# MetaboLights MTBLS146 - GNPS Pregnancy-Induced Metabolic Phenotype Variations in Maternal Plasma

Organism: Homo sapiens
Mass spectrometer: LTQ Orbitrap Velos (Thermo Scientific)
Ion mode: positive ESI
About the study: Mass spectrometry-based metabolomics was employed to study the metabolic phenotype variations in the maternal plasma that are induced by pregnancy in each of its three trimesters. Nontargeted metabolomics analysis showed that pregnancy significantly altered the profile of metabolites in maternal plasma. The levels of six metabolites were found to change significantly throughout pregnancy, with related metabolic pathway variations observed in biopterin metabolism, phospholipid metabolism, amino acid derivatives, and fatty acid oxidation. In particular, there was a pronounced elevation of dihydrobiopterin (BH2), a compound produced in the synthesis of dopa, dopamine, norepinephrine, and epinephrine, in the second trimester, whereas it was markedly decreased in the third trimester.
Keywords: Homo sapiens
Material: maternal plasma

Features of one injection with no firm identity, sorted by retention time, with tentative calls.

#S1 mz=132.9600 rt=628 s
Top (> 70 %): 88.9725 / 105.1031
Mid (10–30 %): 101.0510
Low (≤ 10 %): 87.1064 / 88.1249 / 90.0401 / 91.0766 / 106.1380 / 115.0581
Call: Reads as inorganic or metal-containing ion. This scan alone may not settle the call. Estimated probability 0.78.

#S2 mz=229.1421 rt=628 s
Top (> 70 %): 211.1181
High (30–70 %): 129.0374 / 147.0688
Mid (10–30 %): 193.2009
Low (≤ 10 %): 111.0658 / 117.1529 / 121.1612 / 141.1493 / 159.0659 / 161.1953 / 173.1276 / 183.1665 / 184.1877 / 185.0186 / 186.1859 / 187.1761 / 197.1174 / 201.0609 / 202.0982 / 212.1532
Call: Ion formula C12H21O4+; adduct and structure open. This scan alone may not settle the call. Much of the strong signal is not assigned to this ion.

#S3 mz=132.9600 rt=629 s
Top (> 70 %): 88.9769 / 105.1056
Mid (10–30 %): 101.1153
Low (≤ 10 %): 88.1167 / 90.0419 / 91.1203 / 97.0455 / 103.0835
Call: Reads as inorganic or metal-containing ion. This scan alone may not settle the call. Estimated probability 0.78.

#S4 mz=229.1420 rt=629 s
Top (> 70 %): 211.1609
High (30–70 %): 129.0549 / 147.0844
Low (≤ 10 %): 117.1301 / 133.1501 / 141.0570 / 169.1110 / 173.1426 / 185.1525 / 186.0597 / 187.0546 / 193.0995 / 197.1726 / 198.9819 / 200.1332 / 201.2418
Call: Best ion formula, uncertain: C12H21O4+. This scan alone may not settle the call. Much of the strong signal is not assigned to this ion.

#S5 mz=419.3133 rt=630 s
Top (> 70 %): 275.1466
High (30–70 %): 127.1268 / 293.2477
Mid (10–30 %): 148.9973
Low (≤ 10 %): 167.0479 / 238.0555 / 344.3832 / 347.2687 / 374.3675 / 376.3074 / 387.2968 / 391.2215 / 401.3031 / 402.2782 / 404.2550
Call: Best ion formula, uncertain: C26H43O4+. This scan alone may not settle the call. Much of the strong signal is not assigned to this ion.

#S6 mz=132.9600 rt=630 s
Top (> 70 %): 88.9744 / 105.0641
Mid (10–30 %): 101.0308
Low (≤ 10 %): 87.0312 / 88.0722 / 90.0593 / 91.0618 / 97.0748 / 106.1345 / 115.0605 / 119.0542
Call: Reads as inorganic or metal-containing ion. This scan alone may not settle the call. Estimated probability 0.78.

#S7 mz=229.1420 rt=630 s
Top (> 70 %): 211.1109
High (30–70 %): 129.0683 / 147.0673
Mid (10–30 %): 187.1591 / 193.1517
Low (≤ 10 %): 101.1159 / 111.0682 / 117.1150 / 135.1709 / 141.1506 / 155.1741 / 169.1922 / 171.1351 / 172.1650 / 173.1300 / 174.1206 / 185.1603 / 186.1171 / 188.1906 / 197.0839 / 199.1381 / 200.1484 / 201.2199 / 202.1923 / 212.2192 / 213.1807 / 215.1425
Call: Best ion formula, uncertain: C12H21O4+. This scan alone may not settle the call. Much of the strong signal is not assigned to this ion.

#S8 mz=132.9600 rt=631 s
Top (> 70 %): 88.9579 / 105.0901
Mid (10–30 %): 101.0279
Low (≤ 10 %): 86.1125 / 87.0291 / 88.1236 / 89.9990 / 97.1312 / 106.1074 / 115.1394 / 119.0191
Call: Reads as inorganic or metal-containing ion. This scan alone may not settle the call. Estimated probability 0.78.

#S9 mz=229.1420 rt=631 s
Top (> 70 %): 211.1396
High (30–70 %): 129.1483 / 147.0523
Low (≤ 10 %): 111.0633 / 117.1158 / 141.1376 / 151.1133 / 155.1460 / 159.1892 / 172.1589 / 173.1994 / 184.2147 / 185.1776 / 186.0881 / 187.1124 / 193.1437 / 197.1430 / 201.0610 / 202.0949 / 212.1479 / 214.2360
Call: Best ion formula, uncertain: C12H21O4+. This scan alone may not settle the call. Much of the strong signal is not assigned to this ion.

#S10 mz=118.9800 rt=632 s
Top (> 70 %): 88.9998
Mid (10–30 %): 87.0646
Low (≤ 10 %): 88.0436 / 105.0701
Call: Reads as inorganic or metal-containing ion. This scan alone may not settle the call. Estimated probability 0.78.

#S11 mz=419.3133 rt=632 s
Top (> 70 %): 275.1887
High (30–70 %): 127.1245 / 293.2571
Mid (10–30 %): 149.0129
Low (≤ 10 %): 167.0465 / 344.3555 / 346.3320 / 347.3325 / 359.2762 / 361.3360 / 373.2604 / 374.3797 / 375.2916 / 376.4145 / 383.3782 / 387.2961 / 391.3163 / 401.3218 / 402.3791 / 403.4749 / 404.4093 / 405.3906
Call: Best ion formula, uncertain: C26H43O4+. This scan alone may not settle the call. Much of the strong signal is not assigned to this ion.

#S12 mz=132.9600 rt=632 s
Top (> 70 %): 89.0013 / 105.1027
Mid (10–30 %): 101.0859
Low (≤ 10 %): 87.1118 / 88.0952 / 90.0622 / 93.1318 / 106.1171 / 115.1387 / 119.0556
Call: Reads as inorganic or metal-containing ion. This scan alone may not settle the call. Estimated probability 0.78.

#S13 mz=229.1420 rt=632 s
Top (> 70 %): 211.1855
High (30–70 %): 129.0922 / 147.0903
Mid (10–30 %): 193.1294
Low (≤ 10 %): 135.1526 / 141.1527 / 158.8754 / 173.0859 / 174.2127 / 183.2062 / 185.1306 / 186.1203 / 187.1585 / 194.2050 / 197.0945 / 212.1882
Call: Best ion formula, uncertain: C12H21O4+. This scan alone may not settle the call. Much of the strong signal is not assigned to this ion.

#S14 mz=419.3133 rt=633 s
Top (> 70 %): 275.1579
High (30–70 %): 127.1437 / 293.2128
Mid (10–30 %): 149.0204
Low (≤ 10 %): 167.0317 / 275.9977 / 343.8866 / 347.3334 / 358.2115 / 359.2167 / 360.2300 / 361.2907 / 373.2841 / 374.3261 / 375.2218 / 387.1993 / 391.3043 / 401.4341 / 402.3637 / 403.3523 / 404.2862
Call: Best ion formula, uncertain: C26H43O4+. This scan alone may not settle the call. Much of the strong signal is not assigned to this ion.

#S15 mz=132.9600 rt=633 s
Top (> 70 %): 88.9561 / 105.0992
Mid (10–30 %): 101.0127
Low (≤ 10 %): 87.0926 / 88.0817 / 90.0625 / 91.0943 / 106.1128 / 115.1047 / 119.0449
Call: Reads as inorganic or metal-containing ion. This scan alone may not settle the call. Estimated probability 0.78.

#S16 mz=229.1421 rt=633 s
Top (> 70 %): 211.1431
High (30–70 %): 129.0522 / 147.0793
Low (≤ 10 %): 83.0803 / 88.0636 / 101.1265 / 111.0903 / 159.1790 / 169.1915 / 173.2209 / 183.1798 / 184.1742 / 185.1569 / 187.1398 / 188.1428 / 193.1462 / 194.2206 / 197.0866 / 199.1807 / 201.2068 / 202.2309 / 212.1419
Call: Best ion formula, uncertain: C12H21O4+. This scan alone may not settle the call. Much of the strong signal is not assigned to this ion.
